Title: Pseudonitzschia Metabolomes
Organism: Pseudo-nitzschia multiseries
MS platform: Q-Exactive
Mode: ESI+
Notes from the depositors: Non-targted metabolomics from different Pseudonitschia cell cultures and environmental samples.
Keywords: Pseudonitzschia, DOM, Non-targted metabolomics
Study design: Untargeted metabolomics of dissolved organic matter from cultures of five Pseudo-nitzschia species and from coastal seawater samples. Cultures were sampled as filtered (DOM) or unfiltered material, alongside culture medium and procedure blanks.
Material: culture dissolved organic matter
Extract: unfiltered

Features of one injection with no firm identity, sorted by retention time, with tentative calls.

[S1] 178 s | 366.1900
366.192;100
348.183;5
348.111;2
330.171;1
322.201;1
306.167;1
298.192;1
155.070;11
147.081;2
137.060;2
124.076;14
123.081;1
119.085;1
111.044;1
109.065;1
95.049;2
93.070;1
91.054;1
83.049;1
Best ion formula, uncertain: C19H28NO6+.
Annotated peaks: 83.049: C5H7O+; 91.054: C7H7+; 93.070: C7H9+; 95.049: C6H7O+; 109.065: C7H9O+; 111.044: C6H7O2+; 123.081: C8H11O+; 124.076: C7H10NO+; 137.060: C8H9O2+; 147.081: C10H11O+; 155.070: C8H11O3+; 322.201: C18H28NO4+; 330.171: C19H24NO4+; 348.183: C19H26NO5+; 366.192: C19H28NO6+ precursor

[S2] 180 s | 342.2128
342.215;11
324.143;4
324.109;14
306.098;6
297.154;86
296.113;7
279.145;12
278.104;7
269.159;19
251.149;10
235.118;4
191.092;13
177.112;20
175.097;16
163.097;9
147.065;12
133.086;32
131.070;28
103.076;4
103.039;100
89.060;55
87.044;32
Tentatively CCOC(=O)COCCOCCOCCOCCOCCO or a related isomer (C14H28O8, [M+NH4]+).
Candidates for C14H28O8 [M+NH4]+, with the chance of each: CCOC(=O)COCCOCCOCCOCCOCCO (42%); none of these (58%)
Annotated peaks: 87.044: C4H7O2+; 89.060: C4H9O2+; 103.039: C4H7O3+; 131.070: C6H11O3+; 133.086: C6H13O3+; 147.065: C6H11O4+; 163.097: C7H15O4+; 175.097: C8H15O4+; 177.112: C8H17O4+; 251.149: C11H23O6+; 269.159: C11H25O7+; 279.145: C12H23O7+; 297.154: C12H25O8+; 342.215: C14H32NO8+ precursor

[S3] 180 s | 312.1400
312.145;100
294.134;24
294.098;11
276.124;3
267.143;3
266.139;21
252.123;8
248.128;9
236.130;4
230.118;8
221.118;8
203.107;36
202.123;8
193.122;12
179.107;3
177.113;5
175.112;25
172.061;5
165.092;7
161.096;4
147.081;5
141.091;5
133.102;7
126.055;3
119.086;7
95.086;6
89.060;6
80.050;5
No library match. Formula: undetermined. Small ions: 126.055 C6H8NO2+, 119.086 C9H11+, 95.086 C7H11+, 89.060 C4H9O2+, 80.050 C5H6N+. Often a marker: 89.060 (polyethylene glycol unit); isomers are possible.

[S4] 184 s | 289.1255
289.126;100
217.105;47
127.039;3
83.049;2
Best ion formula, uncertain: C11H22NaO7+. Another ion of the same compound would help confirm this.
Annotated peaks: 83.049: C5H7O+; 127.039: C6H7O3+; 217.105: C8H18NaO5+; 289.126: C11H22NaO7+ precursor

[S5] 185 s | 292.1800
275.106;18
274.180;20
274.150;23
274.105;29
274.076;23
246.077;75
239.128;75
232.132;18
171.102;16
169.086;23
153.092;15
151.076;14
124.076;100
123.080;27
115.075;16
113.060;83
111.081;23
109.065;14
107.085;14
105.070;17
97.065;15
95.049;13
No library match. Formula: undetermined. Small ions: 115.075 C6H11O2+, 113.060 C6H9O2+, 111.081 C7H11O+, 107.085 C8H11+, 105.070 C8H9+, 97.065 C6H9O+.

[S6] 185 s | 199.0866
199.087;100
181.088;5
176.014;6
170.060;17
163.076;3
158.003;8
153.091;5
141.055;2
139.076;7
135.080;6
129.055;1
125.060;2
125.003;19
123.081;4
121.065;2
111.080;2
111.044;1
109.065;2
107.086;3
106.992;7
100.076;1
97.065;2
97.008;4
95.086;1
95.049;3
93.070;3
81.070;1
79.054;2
Best ion formula, uncertain: C12H11N2O+. This scan alone may not settle the call.

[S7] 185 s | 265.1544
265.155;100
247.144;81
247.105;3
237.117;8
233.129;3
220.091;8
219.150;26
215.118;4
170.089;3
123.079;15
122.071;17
C14H21N2O3+; most likely C14H20N2O3 as [M+H]+. No structure assigned.
Annotated peaks: 215.118: C13H15N2O+; 219.150: C13H19N2O+; 247.144: C14H19N2O2+; 265.155: C14H21N2O3+ precursor

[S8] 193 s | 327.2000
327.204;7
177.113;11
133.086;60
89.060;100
Tentatively heptaethylene glycol, OCCOCCOCCOCCOCCOCCOCCO or a related isomer (C14H30O8, [M+H]+).
Candidates for C14H30O8 [M+H]+, with the chance of each: heptaethylene glycol, OCCOCCOCCOCCOCCOCCOCCO (14%); none of these (86%)
Annotated peaks: 89.060: C4H9O2+; 133.086: C6H13O3+; 177.113: C8H17O4+; 327.204: C14H31O8+ precursor

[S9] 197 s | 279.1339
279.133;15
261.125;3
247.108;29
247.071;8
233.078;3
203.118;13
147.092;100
Tentatively alpha-ribazole, Cc1cc2ncn(C3OC(CO)C(O)C3O)c2cc1C (C14H18N2O4, [M+H]+).
Candidates for C14H18N2O4 [M+H]+, with the chance of each: alpha-ribazole, Cc1cc2ncn(C3OC(CO)C(O)C3O)c2cc1C (69%); none of these (31%)
Annotated peaks: 147.092: C9H11N2+; 203.118: C12H15N2O+; 247.108: C13H15N2O3+; 279.133: C14H19N2O4+ precursor

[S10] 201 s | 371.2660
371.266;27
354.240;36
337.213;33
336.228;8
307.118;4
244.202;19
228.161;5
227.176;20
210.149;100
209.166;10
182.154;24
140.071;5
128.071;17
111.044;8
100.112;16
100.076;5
[M+H]+ of C18H34N4O4, probably N'-[6-[(6-amino-6-oxohexanoyl)amino]hexyl]hexanediamide, NC(=O)CCCCC(=O)NCCCCCCNC(=O)CCCCC(N)=O.
Candidates for C18H34N4O4 [M+H]+, with the chance of each: N'-[6-[(6-amino-6-oxohexanoyl)amino]hexyl]hexanediamide, NC(=O)CCCCC(=O)NCCCCCCNC(=O)CCCCC(N)=O (76%); none of these (24%)
Annotated peaks: 100.076: C5H10NO+ (*CCCCC(N)=O); 100.112: C6H14N+; 111.044: C6H7O2+; 128.071: C6H10NO2+ (*C(=O)CCCCC(N)=O); 140.071: C7H10NO2+; 182.154: C11H20NO+; 209.166: C12H21N2O+; 210.149: C12H20NO2+; 227.176: C12H23N2O2+ (*CCCCCCNC(=O)CCCCC(N)=O); 228.161: C12H22NO3+; 244.202: C12H26N3O2+ (*NCCCCCCNC(=O)CCCCC(N)=O); 336.228: C18H30N3O3+; 354.240: C18H32N3O4+; 371.266: C18H35N4O4+ precursor

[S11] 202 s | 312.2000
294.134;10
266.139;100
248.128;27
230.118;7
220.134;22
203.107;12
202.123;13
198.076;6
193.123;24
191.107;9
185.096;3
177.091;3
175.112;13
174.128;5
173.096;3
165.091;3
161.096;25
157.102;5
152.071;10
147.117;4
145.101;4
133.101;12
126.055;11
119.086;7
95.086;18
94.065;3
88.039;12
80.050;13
Best ion formula, uncertain: C13H30NO7+. This scan alone may not settle the call.

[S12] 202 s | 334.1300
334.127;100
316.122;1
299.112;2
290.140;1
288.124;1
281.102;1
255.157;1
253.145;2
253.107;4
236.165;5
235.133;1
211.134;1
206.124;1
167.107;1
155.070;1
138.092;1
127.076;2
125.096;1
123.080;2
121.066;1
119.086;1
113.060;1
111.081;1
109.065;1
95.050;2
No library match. Formula: undetermined. Losses from the precursor: CO2 to 290.140. Small ions: 138.092 C8H12NO+, 127.076 C7H11O2+, 125.096 C8H13O+, 121.066 C8H9O+, 119.086 C9H11+, 113.060 C6H9O2+, 111.081 C7H11O+, 109.065 C7H9O+, 95.050 C6H7O+.

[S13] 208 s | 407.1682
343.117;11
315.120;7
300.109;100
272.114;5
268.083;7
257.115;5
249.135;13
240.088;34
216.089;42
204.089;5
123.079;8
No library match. Formula: undetermined.

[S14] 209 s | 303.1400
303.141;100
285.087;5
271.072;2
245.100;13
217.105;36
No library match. Ranked ion formulas (unconfirmed): C18H23O2S+, score 0.14.

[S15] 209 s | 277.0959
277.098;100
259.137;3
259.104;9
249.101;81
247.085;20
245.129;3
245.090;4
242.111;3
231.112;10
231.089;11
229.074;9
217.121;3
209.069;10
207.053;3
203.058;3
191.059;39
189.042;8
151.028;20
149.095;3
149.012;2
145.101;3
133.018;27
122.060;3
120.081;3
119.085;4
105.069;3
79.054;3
Probably not a sample metabolite as such: calcium adduct ion, CaC10H21O6+.

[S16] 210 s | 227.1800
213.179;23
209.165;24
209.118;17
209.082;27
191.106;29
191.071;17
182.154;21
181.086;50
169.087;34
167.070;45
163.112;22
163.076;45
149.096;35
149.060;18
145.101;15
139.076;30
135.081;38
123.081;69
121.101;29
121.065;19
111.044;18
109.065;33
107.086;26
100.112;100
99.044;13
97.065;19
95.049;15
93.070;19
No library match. Formula: undetermined. Small ions: 145.101 C11H13+, 121.101 C9H13+, 107.086 C8H11+, 93.070 C7H9+.

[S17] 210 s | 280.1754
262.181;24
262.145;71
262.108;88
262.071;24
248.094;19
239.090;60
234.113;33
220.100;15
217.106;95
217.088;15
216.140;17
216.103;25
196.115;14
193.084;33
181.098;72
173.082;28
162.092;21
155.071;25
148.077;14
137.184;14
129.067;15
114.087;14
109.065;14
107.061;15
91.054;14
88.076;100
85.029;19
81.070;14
Best ion formula, uncertain: C12H26NO6+. Another ion of the same compound would help confirm this.

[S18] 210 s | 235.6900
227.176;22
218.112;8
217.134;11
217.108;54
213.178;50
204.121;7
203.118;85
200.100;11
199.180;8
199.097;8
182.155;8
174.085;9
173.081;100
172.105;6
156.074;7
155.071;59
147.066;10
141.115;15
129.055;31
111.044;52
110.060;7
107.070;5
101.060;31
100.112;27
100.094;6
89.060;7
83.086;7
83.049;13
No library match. Formula: undetermined.

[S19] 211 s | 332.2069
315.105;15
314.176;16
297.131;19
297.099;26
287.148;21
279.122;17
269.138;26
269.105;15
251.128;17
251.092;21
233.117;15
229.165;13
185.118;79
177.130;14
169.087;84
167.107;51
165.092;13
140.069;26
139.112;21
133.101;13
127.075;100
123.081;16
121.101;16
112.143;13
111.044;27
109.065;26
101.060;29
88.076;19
C16H30NO6+; most likely C16H26O6 as [M+NH4]+. No structure assigned.
Annotated peaks: 101.060: C5H9O2+; 109.065: C7H9O+; 111.044: C6H7O2+; 121.101: C9H13+; 123.081: C8H11O+; 127.075: C7H11O2+; 133.101: C10H13+; 139.112: C9H15O+; 165.092: C10H13O2+; 167.107: C10H15O2+; 169.087: C9H13O3+; 185.118: C10H17O3+; 233.117: C14H17O3+; 251.128: C14H19O4+; 269.138: C14H21O5+; 287.148: C14H23O6+
